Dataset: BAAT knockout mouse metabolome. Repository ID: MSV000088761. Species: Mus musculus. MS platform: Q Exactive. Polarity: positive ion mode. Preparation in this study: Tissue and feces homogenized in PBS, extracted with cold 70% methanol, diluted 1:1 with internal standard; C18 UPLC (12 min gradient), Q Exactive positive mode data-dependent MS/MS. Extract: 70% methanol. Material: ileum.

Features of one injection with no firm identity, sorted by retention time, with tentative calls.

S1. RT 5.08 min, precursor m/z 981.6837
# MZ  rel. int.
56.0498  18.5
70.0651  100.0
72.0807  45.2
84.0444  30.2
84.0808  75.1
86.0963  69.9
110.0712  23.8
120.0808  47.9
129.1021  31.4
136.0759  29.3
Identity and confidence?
By mass alone: 136.0759 C8H10NO+, 129.1021 C6H13N2O+, 120.0808 C8H10N+, 110.0712 C5H8N3+, 86.0963 C5H12N+, 84.0808 C5H10N+, 84.0444 C4H6NO+, 72.0807 C4H10N+, 70.0651 C4H8N+, 56.0498 C3H6N+. Formula: undetermined. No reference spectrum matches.

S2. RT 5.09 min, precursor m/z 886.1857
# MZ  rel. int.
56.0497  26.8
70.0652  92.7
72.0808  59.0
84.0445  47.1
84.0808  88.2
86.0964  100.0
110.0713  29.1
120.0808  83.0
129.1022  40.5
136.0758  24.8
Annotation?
By mass alone: 136.0758 C8H10NO+, 129.1022 C6H13N2O+, 120.0808 C8H10N+, 110.0713 C5H8N3+, 86.0964 C5H12N+, 84.0808 C5H10N+, 84.0445 C4H6NO+, 72.0808 C4H10N+, 70.0652 C4H8N+, 56.0497 C3H6N+. Formula: undetermined. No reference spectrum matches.

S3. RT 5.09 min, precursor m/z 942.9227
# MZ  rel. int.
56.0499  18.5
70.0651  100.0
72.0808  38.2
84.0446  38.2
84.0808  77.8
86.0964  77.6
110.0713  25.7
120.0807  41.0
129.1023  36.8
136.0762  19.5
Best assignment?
By mass alone: 136.0762 C8H10NO+, 129.1023 C6H13N2O+, 120.0807 C8H10N+, 110.0713 C5H8N3+, 86.0964 C5H12N+, 84.0808 C5H10N+, 84.0446 C4H6NO+, 72.0808 C4H10N+, 70.0651 C4H8N+, 56.0499 C3H6N+. Formula: undetermined. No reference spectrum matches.

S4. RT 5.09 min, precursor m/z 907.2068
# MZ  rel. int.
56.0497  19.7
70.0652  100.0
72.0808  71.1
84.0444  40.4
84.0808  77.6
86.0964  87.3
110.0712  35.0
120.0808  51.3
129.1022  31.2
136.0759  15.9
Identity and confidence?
By mass alone: 136.0759 C8H10NO+, 129.1022 C6H13N2O+, 120.0808 C8H10N+, 110.0712 C5H8N3+, 86.0964 C5H12N+, 84.0808 C5H10N+, 84.0444 C4H6NO+, 72.0808 C4H10N+, 70.0652 C4H8N+, 56.0497 C3H6N+. Formula: undetermined. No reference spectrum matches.

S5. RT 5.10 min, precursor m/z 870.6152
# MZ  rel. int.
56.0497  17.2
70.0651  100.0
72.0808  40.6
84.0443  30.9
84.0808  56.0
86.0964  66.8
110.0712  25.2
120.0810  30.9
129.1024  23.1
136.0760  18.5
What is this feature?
By mass alone: 136.0760 C8H10NO+, 129.1024 C6H13N2O+, 120.0810 C8H10N+, 110.0712 C5H8N3+, 86.0964 C5H12N+, 84.0808 C5H10N+, 84.0443 C4H6NO+, 72.0808 C4H10N+, 70.0651 C4H8N+, 56.0497 C3H6N+. Formula: undetermined. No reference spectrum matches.

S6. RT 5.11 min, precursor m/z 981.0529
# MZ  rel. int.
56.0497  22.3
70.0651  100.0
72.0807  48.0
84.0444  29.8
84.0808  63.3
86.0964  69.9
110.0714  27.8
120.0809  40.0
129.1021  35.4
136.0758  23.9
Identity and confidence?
By mass alone: 136.0758 C8H10NO+, 129.1021 C6H13N2O+, 120.0809 C8H10N+, 110.0714 C5H8N3+, 86.0964 C5H12N+, 84.0808 C5H10N+, 84.0444 C4H6NO+, 72.0807 C4H10N+, 70.0651 C4H8N+, 56.0497 C3H6N+. Formula: undetermined. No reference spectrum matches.

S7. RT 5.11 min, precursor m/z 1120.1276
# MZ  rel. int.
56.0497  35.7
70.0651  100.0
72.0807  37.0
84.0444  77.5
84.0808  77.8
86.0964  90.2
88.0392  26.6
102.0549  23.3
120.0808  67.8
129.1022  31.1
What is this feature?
By mass alone: 129.1022 C6H13N2O+, 120.0808 C8H10N+, 102.0549 C4H8NO2+, 88.0392 C3H6NO2+, 86.0964 C5H12N+, 84.0808 C5H10N+, 84.0444 C4H6NO+, 72.0807 C4H10N+, 70.0651 C4H8N+, 56.0497 C3H6N+. Formula: undetermined. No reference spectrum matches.

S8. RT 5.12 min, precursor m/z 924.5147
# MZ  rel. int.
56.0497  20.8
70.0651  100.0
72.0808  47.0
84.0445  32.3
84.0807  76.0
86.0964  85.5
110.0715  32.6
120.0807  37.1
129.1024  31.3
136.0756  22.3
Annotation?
By mass alone: 136.0756 C8H10NO+, 129.1024 C6H13N2O+, 120.0807 C8H10N+, 110.0715 C5H8N3+, 86.0964 C5H12N+, 84.0807 C5H10N+, 84.0445 C4H6NO+, 72.0808 C4H10N+, 70.0651 C4H8N+, 56.0497 C3H6N+. Formula: undetermined. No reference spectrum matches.

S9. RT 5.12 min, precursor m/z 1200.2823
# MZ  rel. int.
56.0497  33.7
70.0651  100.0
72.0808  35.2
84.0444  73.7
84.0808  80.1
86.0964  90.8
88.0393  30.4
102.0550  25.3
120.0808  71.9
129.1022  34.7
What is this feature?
By mass alone: 129.1022 C6H13N2O+, 120.0808 C8H10N+, 102.0550 C4H8NO2+, 88.0393 C3H6NO2+, 86.0964 C5H12N+, 84.0808 C5H10N+, 84.0444 C4H6NO+, 72.0808 C4H10N+, 70.0651 C4H8N+, 56.0497 C3H6N+. Formula: undetermined. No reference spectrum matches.

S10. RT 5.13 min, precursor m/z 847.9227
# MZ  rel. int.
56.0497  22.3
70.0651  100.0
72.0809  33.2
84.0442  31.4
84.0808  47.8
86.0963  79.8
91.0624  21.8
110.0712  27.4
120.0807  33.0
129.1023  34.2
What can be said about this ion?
By mass alone: 129.1023 C6H13N2O+, 120.0807 C8H10N+, 110.0712 C5H8N3+, 86.0963 C5H12N+, 84.0808 C5H10N+, 84.0442 C4H6NO+, 72.0809 C4H10N+, 70.0651 C4H8N+, 56.0497 C3H6N+. Formula: undetermined. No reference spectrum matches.

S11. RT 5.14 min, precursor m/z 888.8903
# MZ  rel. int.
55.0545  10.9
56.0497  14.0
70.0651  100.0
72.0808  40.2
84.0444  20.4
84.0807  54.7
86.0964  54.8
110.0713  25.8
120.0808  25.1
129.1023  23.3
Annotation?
By mass alone: 129.1023 C6H13N2O+, 120.0808 C8H10N+, 110.0713 C5H8N3+, 86.0964 C5H12N+, 84.0807 C5H10N+, 84.0444 C4H6NO+, 72.0808 C4H10N+, 70.0651 C4H8N+, 56.0497 C3H6N+, 55.0545 C4H7+. Formula: undetermined. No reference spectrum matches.

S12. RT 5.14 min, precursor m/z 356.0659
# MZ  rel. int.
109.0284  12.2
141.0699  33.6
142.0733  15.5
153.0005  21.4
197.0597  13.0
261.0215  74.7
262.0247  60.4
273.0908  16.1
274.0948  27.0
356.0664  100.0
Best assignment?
Probably not a sample metabolite as such: calcium adduct ion, CaC10H21N2O7Cl+. Confidence 0.51.

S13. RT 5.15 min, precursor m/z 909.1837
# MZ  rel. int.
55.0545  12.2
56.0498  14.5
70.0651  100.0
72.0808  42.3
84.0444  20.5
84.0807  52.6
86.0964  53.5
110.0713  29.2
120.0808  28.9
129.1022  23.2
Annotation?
By mass alone: 129.1022 C6H13N2O+, 120.0808 C8H10N+, 110.0713 C5H8N3+, 86.0964 C5H12N+, 84.0807 C5H10N+, 84.0444 C4H6NO+, 72.0808 C4H10N+, 70.0651 C4H8N+, 56.0498 C3H6N+, 55.0545 C4H7+. Formula: undetermined. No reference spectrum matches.

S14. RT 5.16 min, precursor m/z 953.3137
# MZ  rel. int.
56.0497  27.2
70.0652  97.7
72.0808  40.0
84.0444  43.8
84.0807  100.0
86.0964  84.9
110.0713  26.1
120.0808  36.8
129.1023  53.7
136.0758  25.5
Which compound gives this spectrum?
By mass alone: 136.0758 C8H10NO+, 129.1023 C6H13N2O+, 120.0808 C8H10N+, 110.0713 C5H8N3+, 86.0964 C5H12N+, 84.0807 C5H10N+, 84.0444 C4H6NO+, 72.0808 C4H10N+, 70.0652 C4H8N+, 56.0497 C3H6N+. Formula: undetermined. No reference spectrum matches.

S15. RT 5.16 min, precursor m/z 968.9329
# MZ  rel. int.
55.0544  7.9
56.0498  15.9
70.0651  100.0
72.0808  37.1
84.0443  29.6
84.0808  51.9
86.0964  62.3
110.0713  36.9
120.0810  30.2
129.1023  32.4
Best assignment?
By mass alone: 129.1023 C6H13N2O+, 120.0810 C8H10N+, 110.0713 C5H8N3+, 86.0964 C5H12N+, 84.0808 C5H10N+, 84.0443 C4H6NO+, 72.0808 C4H10N+, 70.0651 C4H8N+, 56.0498 C3H6N+, 55.0544 C4H7+. Formula: undetermined. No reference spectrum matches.

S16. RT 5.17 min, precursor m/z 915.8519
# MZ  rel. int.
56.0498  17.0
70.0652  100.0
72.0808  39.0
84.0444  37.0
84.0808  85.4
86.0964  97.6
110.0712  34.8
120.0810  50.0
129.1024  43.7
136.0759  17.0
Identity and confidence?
By mass alone: 136.0759 C8H10NO+, 129.1024 C6H13N2O+, 120.0810 C8H10N+, 110.0712 C5H8N3+, 86.0964 C5H12N+, 84.0808 C5H10N+, 84.0444 C4H6NO+, 72.0808 C4H10N+, 70.0652 C4H8N+, 56.0498 C3H6N+. Formula: undetermined. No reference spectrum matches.

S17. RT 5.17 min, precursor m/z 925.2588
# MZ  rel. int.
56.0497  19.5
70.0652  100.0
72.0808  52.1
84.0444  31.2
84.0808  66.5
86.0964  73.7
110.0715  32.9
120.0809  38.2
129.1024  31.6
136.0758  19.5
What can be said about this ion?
By mass alone: 136.0758 C8H10NO+, 129.1024 C6H13N2O+, 120.0809 C8H10N+, 110.0715 C5H8N3+, 86.0964 C5H12N+, 84.0808 C5H10N+, 84.0444 C4H6NO+, 72.0808 C4H10N+, 70.0652 C4H8N+, 56.0497 C3H6N+. Formula: undetermined. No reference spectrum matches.

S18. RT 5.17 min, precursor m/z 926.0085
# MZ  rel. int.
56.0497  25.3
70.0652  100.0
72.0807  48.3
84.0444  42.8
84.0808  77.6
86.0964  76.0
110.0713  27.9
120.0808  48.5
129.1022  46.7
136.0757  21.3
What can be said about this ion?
By mass alone: 136.0757 C8H10NO+, 129.1022 C6H13N2O+, 120.0808 C8H10N+, 110.0713 C5H8N3+, 86.0964 C5H12N+, 84.0808 C5H10N+, 84.0444 C4H6NO+, 72.0807 C4H10N+, 70.0652 C4H8N+, 56.0497 C3H6N+. Formula: undetermined. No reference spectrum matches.

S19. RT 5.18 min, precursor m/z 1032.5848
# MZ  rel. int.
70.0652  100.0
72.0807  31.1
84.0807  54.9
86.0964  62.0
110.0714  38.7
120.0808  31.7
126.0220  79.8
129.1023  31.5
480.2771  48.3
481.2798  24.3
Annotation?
By mass alone: 129.1023 C6H13N2O+, 120.0808 C8H10N+, 110.0714 C5H8N3+, 86.0964 C5H12N+, 84.0807 C5H10N+, 72.0807 C4H10N+, 70.0652 C4H8N+. Formula: undetermined. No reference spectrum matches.

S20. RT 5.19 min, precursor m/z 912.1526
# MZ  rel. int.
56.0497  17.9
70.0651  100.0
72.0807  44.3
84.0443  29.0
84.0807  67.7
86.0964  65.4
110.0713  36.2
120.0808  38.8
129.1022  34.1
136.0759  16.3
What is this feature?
By mass alone: 136.0759 C8H10NO+, 129.1022 C6H13N2O+, 120.0808 C8H10N+, 110.0713 C5H8N3+, 86.0964 C5H12N+, 84.0807 C5H10N+, 84.0443 C4H6NO+, 72.0807 C4H10N+, 70.0651 C4H8N+, 56.0497 C3H6N+. Formula: undetermined. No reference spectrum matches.

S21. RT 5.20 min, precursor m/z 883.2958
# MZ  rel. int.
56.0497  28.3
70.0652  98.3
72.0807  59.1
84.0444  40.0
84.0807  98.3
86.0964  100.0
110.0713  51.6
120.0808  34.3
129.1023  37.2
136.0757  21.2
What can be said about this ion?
By mass alone: 136.0757 C8H10NO+, 129.1023 C6H13N2O+, 120.0808 C8H10N+, 110.0713 C5H8N3+, 86.0964 C5H12N+, 84.0807 C5H10N+, 84.0444 C4H6NO+, 72.0807 C4H10N+, 70.0652 C4H8N+, 56.0497 C3H6N+. Formula: undetermined. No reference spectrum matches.

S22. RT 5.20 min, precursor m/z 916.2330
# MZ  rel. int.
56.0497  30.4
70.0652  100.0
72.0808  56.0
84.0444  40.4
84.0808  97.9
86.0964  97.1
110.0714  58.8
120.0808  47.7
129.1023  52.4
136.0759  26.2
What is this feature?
By mass alone: 136.0759 C8H10NO+, 129.1023 C6H13N2O+, 120.0808 C8H10N+, 110.0714 C5H8N3+, 86.0964 C5H12N+, 84.0808 C5H10N+, 84.0444 C4H6NO+, 72.0808 C4H10N+, 70.0652 C4H8N+, 56.0497 C3H6N+. Formula: undetermined. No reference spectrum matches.

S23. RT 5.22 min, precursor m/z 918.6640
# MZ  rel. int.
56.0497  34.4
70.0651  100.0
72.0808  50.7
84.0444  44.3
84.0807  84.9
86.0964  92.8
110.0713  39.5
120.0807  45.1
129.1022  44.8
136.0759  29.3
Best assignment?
By mass alone: 136.0759 C8H10NO+, 129.1022 C6H13N2O+, 120.0807 C8H10N+, 110.0713 C5H8N3+, 86.0964 C5H12N+, 84.0807 C5H10N+, 84.0444 C4H6NO+, 72.0808 C4H10N+, 70.0651 C4H8N+, 56.0497 C3H6N+. Formula: undetermined. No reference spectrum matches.

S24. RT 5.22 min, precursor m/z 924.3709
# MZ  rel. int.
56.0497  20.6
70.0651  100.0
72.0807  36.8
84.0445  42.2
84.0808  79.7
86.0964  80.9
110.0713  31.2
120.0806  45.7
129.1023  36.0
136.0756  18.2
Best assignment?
By mass alone: 136.0756 C8H10NO+, 129.1023 C6H13N2O+, 120.0806 C8H10N+, 110.0713 C5H8N3+, 86.0964 C5H12N+, 84.0808 C5H10N+, 84.0445 C4H6NO+, 72.0807 C4H10N+, 70.0651 C4H8N+, 56.0497 C3H6N+. Formula: undetermined. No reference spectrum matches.

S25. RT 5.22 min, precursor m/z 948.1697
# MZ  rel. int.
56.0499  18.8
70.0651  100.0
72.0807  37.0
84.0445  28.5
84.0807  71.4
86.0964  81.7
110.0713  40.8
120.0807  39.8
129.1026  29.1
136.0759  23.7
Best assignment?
By mass alone: 136.0759 C8H10NO+, 129.1026 C6H13N2O+, 120.0807 C8H10N+, 110.0713 C5H8N3+, 86.0964 C5H12N+, 84.0807 C5H10N+, 84.0445 C4H6NO+, 72.0807 C4H10N+, 70.0651 C4H8N+, 56.0499 C3H6N+. Formula: undetermined. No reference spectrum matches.

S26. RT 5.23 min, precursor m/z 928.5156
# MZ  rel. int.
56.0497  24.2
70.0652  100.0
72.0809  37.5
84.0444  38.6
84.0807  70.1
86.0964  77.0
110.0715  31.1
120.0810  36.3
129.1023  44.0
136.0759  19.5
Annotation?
By mass alone: 136.0759 C8H10NO+, 129.1023 C6H13N2O+, 120.0810 C8H10N+, 110.0715 C5H8N3+, 86.0964 C5H12N+, 84.0807 C5H10N+, 84.0444 C4H6NO+, 72.0809 C4H10N+, 70.0652 C4H8N+, 56.0497 C3H6N+. Formula: undetermined. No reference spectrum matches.

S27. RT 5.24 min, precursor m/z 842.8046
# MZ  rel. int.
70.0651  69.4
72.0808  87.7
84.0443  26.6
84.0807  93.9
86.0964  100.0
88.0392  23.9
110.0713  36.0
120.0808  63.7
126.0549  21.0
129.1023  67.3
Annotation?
By mass alone: 129.1023 C6H13N2O+, 126.0549 C6H8NO2+, 120.0808 C8H10N+, 110.0713 C5H8N3+, 88.0392 C3H6NO2+, 86.0964 C5H12N+, 84.0807 C5H10N+, 84.0443 C4H6NO+, 72.0808 C4H10N+, 70.0651 C4H8N+. Formula: undetermined. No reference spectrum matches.

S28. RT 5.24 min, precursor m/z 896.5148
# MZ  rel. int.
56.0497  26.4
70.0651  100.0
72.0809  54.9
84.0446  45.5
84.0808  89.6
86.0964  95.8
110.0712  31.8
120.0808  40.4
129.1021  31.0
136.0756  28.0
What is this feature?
By mass alone: 136.0756 C8H10NO+, 129.1021 C6H13N2O+, 120.0808 C8H10N+, 110.0712 C5H8N3+, 86.0964 C5H12N+, 84.0808 C5H10N+, 84.0446 C4H6NO+, 72.0809 C4H10N+, 70.0651 C4H8N+, 56.0497 C3H6N+. Formula: undetermined. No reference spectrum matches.

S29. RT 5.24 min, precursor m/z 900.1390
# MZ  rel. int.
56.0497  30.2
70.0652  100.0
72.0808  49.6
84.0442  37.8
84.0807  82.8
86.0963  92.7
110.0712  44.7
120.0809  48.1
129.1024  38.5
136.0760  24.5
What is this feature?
By mass alone: 136.0760 C8H10NO+, 129.1024 C6H13N2O+, 120.0809 C8H10N+, 110.0712 C5H8N3+, 86.0963 C5H12N+, 84.0807 C5H10N+, 84.0442 C4H6NO+, 72.0808 C4H10N+, 70.0652 C4H8N+, 56.0497 C3H6N+. Formula: undetermined. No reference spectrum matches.

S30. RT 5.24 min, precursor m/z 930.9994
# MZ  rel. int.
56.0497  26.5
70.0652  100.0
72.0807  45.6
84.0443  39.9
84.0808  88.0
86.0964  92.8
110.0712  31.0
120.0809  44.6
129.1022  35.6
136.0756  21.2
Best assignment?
By mass alone: 136.0756 C8H10NO+, 129.1022 C6H13N2O+, 120.0809 C8H10N+, 110.0712 C5H8N3+, 86.0964 C5H12N+, 84.0808 C5H10N+, 84.0443 C4H6NO+, 72.0807 C4H10N+, 70.0652 C4H8N+, 56.0497 C3H6N+. Formula: undetermined. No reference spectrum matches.
